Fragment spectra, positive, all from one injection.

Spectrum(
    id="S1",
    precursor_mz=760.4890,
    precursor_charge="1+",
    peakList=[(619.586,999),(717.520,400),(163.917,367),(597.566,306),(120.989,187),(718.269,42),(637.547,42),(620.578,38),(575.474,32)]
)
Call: Composition C41H72NNaO8P+; not identified further. This scan alone may not settle the call. Elutes at 8.6 min.

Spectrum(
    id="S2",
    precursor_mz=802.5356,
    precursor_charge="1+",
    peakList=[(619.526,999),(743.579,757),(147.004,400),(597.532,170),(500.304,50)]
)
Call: Likely formula C44H78NO8P ([M+Na]+, ion C44H78NNaO8P+). Class: Glycerophospholipids. This scan alone may not settle the call. Elutes at 8.5 min.
Assigned peaks: 619.526 C37H72NaO5+; 147.004 C6H4NaO3+

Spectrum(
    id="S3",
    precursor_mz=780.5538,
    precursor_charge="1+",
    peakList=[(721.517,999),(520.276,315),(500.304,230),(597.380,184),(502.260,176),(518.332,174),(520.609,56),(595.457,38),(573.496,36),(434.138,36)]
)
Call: Tentatively the lipid PC 36:5 (C44H79NO8P, [M]+). Elutes at 8.5 min.

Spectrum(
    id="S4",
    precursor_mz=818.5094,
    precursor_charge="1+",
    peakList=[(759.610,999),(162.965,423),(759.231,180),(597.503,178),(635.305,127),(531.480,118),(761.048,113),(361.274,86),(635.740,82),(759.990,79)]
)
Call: Ion formula probably C44H78KNO8P+. This ion alone may not settle the call. Elutes at 8.5 min.

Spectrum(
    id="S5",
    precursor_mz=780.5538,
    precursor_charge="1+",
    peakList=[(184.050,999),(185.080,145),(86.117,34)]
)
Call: Ion formula probably C44H79NO8P+. Class: Glycerophospholipids. Elutes at 8.5 min.
Assigned peaks: 185.080 C9H13O4+

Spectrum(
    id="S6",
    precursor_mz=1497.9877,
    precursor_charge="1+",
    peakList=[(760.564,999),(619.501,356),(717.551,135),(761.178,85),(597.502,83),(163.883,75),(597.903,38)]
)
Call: Ion formula probably C82H144N2NaO16P2+. This ion alone may not settle the call. Much of the strong signal is not assigned to this ion. Elutes at 8.5 min.

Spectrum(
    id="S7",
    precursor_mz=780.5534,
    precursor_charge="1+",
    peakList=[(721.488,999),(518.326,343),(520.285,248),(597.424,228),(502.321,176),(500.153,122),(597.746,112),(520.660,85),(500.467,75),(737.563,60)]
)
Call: Ion formula probably C44H79NO8P+. Much of the strong signal is not assigned to this ion. Elutes at 8.5 min.

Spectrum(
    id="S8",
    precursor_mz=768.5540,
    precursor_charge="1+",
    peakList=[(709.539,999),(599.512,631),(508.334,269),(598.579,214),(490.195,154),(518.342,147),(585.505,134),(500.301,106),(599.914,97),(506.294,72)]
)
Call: Ion formula probably C43H79NO8P+. Elutes at 8.6 min.

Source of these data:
Species: Komagataella phaffii
Mass spectrometer: Orbitrap ID-X
Material: yeast cells
Method: reverse phase, positive mode, MSn (MS3) on Orbitrap ID-X
Data set: Komagataella phaffii lipids RP IDX
